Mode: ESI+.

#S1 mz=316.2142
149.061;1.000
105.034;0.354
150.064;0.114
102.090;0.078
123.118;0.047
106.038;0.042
Ion formula probably C16H30NO5+. This scan alone may not settle the call. Observed at 127 s.

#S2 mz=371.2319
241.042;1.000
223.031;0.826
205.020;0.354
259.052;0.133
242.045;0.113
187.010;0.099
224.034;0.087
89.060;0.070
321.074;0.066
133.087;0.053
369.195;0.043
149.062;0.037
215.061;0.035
Ion formula probably C16H35O9+. This scan alone may not settle the call. Some main peaks are unassigned, so the spectrum may be mixed. Observed at 168 s.

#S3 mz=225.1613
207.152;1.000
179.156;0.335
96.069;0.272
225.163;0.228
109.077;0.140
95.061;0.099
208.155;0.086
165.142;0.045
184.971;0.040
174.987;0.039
Precursor loses H2O to 207.152, CH2O2 to 179.156. Tentatively 8-(1-methylimidazol-2-yl)octanoic acid, Cn1ccnc1CCCCCCCC(=O)O (C12H20N2O2, [M+H]+). Likely class: Fatty Acyls. Observed at 164 s.
Ranked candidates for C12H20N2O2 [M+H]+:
- 8-(1-methylimidazol-2-yl)octanoic acid, Cn1ccnc1CCCCCCCC(=O)O: 0.50
- other: 0.50

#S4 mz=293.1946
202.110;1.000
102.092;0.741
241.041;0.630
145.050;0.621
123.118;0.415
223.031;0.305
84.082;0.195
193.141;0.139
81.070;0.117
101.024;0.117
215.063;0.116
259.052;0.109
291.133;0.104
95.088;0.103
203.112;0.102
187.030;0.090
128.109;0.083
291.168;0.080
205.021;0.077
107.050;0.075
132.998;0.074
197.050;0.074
By mass alone: 128.109 C7H14NO+, 123.118 C9H15+, 84.082 C5H10N+. Possible markers: 84.082 (lysine or pipecolate immonium). No formula scored well. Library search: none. Observed at 158 s.

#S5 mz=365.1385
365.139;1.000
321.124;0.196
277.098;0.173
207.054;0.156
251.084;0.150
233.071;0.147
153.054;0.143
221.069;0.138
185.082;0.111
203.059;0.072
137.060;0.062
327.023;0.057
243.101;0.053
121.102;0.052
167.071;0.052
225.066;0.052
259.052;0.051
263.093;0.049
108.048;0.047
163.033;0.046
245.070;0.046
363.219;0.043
Ion formula C20H22NaO5+; adduct and structure open. Another ion of the same compound would help confirm this. Observed at 124 s.

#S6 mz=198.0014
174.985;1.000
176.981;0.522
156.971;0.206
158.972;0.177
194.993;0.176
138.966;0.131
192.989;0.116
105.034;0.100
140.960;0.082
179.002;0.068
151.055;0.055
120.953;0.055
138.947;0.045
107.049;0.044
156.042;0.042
Reads as inorganic or metal-containing ion. Observed at 121 s.

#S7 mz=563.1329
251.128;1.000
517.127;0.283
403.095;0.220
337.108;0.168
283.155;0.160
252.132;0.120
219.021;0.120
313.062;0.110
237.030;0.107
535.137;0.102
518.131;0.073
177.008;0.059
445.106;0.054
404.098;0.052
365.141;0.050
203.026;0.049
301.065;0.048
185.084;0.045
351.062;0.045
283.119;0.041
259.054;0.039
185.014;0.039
Precursor loses CO to 535.137, CH2O2 to 517.127. Tentative formulas, best first: C25H27N2O11S+, score 0.11. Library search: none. Observed at 149 s.

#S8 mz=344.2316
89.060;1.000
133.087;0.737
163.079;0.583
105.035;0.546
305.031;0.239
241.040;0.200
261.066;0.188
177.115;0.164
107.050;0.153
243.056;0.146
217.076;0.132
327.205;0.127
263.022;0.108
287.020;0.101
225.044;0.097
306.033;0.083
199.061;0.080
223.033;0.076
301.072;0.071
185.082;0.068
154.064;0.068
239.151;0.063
Precursor loses NH3 to 327.205. Tentatively heptaethylene glycol, OCCOCCOCCOCCOCCOCCOCCO (C14H30O8, [M+NH4]+). This scan alone may not settle the call. Observed at 153 s.
Ranked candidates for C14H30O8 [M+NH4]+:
- heptaethylene glycol, OCCOCCOCCOCCOCCOCCOCCO: 0.69
- other: 0.31

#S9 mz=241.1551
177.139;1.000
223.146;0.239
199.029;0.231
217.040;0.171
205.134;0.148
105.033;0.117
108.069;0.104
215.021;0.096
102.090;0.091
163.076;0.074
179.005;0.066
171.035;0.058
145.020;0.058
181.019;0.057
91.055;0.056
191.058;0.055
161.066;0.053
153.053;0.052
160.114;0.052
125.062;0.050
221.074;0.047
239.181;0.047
Precursor loses H2O to 223.146, 2 H2O to 205.134, CH2O2 + H2O to 177.139. Tentative formulas, best first: C12H21N2O3+, score 0.85. The first would be C12H20N2O3 as [M+H]+. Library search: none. Observed at 119 s.

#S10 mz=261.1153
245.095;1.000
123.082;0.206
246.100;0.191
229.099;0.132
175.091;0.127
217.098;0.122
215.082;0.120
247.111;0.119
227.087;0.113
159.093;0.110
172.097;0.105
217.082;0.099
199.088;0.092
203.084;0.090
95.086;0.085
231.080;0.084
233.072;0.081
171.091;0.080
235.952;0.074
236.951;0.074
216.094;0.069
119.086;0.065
Ion formula probably C15H17O4+. This scan alone may not settle the call. Some main peaks are unassigned, so the spectrum may be mixed. Observed at 160 s.

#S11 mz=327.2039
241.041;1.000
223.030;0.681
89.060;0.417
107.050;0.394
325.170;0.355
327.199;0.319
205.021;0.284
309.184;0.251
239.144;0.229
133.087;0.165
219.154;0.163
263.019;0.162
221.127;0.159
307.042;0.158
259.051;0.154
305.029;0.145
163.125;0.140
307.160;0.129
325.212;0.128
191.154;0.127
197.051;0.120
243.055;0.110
Ion formula probably C14H31O8+. This scan alone may not settle the call. Some main peaks are unassigned, so the spectrum may be mixed. Observed at 153 s.

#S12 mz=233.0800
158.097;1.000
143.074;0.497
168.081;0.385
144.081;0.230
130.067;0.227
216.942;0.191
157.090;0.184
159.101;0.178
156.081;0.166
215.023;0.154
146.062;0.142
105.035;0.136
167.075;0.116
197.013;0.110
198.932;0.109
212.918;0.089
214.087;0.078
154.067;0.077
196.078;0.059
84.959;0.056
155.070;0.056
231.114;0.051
Ion formula probably C11H14NaO4+. Another ion of the same compound would help confirm this. Some main peaks are unassigned, so the spectrum may be mixed. Observed at 107 s.

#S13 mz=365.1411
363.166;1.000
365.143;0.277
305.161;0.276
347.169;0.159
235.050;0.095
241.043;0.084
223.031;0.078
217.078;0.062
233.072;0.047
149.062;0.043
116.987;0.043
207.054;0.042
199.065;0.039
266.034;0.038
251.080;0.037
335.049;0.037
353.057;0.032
Ion formula probably C20H22NaO5+. Another ion of the same compound would help confirm this. Some main peaks are unassigned, so the spectrum may be mixed. Observed at 154 s.

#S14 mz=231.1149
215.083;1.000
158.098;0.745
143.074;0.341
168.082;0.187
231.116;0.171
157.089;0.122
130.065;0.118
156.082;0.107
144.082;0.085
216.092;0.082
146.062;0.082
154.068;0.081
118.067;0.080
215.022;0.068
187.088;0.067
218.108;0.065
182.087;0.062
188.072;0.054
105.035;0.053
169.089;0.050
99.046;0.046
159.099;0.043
Precursor loses C2H5NO2 to 156.082. C13H15N2O2+; most likely C13H14N2O2 as [M+H]+. No structure assigned. Observed at 147 s.
Ranked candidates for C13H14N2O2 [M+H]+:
- Tetrahydroharman-3-carboxylic acid, CC1NC(C(=O)O)Cc2c1[nH]c1ccccc21: 0.33
- other: 0.67

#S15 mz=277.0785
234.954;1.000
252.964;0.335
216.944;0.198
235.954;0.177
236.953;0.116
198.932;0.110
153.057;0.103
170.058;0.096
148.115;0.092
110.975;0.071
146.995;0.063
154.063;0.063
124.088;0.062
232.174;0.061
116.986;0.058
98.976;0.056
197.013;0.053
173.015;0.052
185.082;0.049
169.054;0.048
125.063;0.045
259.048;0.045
Ion formula probably C12H13N4O2S+. This scan alone may not settle the call. Some main peaks are unassigned, so the spectrum may be mixed. Observed at 141 s.

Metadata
Species: Homo sapiens
Acquired on: impact
Study design: Fecal metabolomics of children and adolescents with type 1 diabetes compared with healthy controls. Stool extracts were analysed by untargeted LC-MS/MS, with solvent, resuspension and no-injection blanks and standard mixes as controls.
Method: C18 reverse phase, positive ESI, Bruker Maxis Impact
Clinical group: type 1 diabetes
Extract: methanol-water (1:1)
Material: feces
Project: SEED Grants - - Fecal
Repository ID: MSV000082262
